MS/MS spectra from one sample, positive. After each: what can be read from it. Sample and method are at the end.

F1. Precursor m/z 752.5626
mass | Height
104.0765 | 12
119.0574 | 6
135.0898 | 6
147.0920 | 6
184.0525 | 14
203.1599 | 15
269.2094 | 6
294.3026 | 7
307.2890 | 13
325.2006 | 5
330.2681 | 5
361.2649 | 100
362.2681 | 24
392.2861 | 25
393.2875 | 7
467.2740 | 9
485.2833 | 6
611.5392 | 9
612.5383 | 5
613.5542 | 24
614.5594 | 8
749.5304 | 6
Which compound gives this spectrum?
Best ion formula, uncertain: C43H79NO7P+. This scan alone may not settle the call. Elutes at 8.5 min.
Peaks: 613.5542: C41H73O3+ | 611.5392: C41H71O3+

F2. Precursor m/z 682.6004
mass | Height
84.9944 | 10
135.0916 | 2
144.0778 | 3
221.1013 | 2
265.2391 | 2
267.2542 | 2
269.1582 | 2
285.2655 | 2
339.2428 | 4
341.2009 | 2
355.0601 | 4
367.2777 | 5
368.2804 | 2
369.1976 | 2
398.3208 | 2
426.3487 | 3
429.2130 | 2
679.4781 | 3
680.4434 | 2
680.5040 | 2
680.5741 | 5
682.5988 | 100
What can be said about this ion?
Small ions: 135.0916 C8H11N2+. Elutes at 9.2 min.

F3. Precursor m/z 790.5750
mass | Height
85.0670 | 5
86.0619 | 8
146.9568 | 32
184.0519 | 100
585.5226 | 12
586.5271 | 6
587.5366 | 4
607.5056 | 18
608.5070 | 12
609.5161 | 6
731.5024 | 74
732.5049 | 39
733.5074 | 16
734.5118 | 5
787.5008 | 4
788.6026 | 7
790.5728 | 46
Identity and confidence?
Best ion formula, uncertain: C46H81NO7P+. This spectrum alone may not be enough to confirm it. Elutes at 8.0 min.
Peaks: 790.5728: C46H81NO7P+ (precursor) | 731.5024: C43H72O7P+ (loss of C3H9N) | 607.5056: C34H72O6P+ | 585.5226: C39H69O3+

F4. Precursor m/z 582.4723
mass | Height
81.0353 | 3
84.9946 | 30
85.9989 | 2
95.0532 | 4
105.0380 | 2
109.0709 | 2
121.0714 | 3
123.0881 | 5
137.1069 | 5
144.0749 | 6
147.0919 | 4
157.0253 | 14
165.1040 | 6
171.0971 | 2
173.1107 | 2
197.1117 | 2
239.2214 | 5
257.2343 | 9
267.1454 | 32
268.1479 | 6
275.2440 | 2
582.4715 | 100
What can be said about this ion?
Small ions: 147.0919 C9H11N2+, 137.1069 C8H13N2+. Elutes at 8.1 min.

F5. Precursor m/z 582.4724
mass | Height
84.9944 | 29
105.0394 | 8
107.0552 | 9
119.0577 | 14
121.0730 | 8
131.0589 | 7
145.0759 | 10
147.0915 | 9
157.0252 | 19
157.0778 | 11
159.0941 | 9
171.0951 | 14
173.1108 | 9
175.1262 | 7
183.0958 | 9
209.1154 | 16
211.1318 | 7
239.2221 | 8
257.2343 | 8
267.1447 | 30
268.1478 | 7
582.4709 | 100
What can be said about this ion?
Small ions: 147.0915 C9H11N2+, 145.0759 C9H9N2+. Elutes at 8.2 min.

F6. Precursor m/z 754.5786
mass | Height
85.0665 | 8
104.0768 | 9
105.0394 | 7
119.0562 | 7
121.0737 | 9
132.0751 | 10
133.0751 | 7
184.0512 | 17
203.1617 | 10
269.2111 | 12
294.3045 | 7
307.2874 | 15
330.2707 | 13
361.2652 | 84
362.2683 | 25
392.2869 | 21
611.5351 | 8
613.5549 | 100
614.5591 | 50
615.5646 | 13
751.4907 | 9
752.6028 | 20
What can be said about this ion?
Best ion formula, uncertain: C43H81NO7P+. Elutes at 8.7 min.
Peaks: 613.5549: C41H73O3+ | 269.2111: C16H29O3+ | 184.0512: C12H8O2+•

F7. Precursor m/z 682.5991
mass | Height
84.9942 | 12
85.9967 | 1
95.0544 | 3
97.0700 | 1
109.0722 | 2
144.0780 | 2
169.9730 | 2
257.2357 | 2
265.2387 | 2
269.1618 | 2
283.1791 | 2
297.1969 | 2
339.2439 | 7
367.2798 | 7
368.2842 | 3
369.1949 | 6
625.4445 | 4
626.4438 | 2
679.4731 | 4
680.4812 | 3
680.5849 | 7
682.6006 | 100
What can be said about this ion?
Unassigned. Elutes at 9.1 min.

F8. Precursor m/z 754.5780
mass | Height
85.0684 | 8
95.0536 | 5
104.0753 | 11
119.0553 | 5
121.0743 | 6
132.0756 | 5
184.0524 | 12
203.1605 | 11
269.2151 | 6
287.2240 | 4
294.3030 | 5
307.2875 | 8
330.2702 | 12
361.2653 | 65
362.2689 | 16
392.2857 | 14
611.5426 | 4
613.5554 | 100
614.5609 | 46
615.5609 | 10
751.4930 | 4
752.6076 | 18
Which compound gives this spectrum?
Best ion formula, uncertain: C43H81NO7P+. Elutes at 8.8 min.
Peaks: 613.5554: C41H73O3+

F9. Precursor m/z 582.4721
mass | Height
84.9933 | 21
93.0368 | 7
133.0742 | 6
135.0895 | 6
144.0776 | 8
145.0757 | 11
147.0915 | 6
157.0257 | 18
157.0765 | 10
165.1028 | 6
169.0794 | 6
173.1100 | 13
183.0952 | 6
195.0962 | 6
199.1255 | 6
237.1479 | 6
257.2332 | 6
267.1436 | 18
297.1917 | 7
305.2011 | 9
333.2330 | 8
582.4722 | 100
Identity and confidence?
Small ions: 165.1028 C9H13N2O+, 157.0765 C10H9N2+, 147.0915 C9H11N2+, 145.0757 C9H9N2+. Elutes at 8.2 min.

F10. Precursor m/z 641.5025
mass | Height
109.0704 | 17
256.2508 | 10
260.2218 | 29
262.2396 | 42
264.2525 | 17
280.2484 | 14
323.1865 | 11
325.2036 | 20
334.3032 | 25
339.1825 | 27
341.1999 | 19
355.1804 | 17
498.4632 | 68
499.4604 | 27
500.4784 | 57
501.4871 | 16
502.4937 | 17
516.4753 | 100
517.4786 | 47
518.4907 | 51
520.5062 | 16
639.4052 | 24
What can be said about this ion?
Unknown. Elutes at 8.6 min.

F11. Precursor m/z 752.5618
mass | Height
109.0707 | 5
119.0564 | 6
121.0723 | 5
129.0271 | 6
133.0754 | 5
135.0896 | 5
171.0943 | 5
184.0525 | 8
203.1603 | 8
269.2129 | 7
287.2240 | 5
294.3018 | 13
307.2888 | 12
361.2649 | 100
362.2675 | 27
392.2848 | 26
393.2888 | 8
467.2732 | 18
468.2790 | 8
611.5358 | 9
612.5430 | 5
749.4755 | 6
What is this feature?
Best ion formula, uncertain: C43H79NO7P+. Class: Glycerophospholipids. This scan alone may not settle the call. Elutes at 7.9 min.

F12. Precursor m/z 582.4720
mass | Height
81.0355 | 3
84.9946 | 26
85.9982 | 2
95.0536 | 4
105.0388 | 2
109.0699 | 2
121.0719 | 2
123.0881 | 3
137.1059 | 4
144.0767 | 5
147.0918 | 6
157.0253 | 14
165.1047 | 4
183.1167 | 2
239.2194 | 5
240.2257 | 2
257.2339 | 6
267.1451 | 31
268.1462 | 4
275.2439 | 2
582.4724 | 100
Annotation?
Small ions: 147.0918 C9H11N2+, 144.0767 C5H10N3O2+. Elutes at 8.1 min.

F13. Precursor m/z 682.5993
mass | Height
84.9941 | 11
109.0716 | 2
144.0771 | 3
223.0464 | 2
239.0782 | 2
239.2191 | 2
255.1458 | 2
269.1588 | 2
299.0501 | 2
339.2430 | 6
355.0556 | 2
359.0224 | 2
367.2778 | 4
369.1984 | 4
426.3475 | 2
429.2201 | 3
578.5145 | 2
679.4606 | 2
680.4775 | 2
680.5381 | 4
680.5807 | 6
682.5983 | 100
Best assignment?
Small ions: 144.0771 C5H10N3O2+. Elutes at 9.1 min.

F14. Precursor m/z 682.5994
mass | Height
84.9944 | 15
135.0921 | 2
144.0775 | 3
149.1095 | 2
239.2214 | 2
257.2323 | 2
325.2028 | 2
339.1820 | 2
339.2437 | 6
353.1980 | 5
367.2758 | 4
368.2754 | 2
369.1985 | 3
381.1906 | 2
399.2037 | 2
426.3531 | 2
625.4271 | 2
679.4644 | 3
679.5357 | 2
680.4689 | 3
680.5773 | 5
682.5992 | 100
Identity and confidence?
Small ions: 135.0921 C8H11N2+. Elutes at 8.6 min.

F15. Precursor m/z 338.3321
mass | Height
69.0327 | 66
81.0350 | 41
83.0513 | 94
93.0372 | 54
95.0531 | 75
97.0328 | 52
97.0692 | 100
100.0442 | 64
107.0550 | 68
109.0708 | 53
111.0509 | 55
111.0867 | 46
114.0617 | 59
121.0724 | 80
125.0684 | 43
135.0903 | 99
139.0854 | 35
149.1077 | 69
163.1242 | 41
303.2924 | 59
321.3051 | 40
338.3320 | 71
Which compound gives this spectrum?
Mass differences fit NH3 to 321.3051. Elutes at 8.7 min.

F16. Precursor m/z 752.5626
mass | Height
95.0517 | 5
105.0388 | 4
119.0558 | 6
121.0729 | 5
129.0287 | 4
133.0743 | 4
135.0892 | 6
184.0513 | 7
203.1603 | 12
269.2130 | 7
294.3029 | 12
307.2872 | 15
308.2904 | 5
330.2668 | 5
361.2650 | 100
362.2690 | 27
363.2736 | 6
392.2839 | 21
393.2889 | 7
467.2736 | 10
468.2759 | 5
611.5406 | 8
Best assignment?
Tentatively the lipid PE O-38:5 (C43H78NO7P, [M+H]+). This scan alone may not settle the call. Elutes at 7.9 min.
Peaks: 611.5406: C41H71O3+

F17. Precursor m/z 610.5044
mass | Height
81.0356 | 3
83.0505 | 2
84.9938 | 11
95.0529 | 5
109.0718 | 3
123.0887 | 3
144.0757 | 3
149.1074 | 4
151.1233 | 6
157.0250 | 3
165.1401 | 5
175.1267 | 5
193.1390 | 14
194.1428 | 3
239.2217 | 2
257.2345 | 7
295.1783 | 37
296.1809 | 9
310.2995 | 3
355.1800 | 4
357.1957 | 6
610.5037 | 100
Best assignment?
Small ions: 151.1233 C9H15N2+, 149.1074 C9H13N2+. Elutes at 9.0 min.

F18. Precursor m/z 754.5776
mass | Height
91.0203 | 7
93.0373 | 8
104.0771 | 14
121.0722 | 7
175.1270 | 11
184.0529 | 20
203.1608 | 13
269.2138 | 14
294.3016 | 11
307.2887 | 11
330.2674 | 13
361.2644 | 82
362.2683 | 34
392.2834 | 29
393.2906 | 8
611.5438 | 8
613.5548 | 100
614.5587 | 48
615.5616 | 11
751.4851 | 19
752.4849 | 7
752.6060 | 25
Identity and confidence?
Best ion formula, uncertain: C43H81NO7P+. Elutes at 8.7 min.
Peaks: 613.5548: C41H73O3+ | 269.2138: C19H27N+•

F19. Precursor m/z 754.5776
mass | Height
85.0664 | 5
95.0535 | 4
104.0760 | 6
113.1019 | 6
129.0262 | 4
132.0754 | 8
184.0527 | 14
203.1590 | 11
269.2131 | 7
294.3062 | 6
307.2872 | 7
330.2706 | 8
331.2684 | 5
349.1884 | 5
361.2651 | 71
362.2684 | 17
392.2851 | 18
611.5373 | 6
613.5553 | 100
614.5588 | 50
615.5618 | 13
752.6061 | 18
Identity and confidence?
Best ion formula, uncertain: C43H81NO7P+. Elutes at 8.8 min.
Peaks: 613.5553: C41H73O3+

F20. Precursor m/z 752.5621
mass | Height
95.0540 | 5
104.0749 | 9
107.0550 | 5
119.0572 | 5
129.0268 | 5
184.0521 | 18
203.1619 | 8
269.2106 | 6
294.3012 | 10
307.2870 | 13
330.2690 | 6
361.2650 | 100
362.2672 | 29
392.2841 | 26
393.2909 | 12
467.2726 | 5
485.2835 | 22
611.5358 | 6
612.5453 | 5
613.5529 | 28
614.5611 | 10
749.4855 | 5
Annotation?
Best ion formula, uncertain: C43H79NO7P+. This scan alone may not settle the call. Elutes at 8.5 min.
Peaks: 614.5611: C41H74O3+• | 269.2106: C16H29O3+

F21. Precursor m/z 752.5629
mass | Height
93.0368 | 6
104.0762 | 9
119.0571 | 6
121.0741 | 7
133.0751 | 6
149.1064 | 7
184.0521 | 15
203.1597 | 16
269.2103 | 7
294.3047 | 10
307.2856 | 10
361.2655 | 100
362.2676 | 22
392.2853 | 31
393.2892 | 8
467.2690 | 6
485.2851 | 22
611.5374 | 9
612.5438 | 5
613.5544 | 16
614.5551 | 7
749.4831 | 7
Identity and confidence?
Best ion formula, uncertain: C43H79NO7P+. This scan alone may not settle the call. Elutes at 8.4 min.
Peaks: 613.5544: C41H73O3+ | 269.2103: C16H29O3+

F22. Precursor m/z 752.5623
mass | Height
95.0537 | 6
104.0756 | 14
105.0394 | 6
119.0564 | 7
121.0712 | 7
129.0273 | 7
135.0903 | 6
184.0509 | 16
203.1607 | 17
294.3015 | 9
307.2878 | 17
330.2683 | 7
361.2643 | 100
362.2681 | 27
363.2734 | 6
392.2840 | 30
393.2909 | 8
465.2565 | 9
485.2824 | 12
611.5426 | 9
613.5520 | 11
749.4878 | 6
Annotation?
Best ion formula, uncertain: C43H79NO7P+. This scan alone may not settle the call. Elutes at 8.4 min.
Peaks: 184.0509: C12H8O2+•

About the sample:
Source: Sarcophyton glaucum
Acquired on: maXis
Run details: material: soft coral crude extract; method: C18 reverse phase, ESI positive, maXis; latitude and longitude as deposited: 7.27 N, 134.53 E; extract: dichloromethane-methanol (1:1); strain: S. glaucum clade F; setting: Short Drop-Off
Dataset: Sarcophyton coral samples from Palau
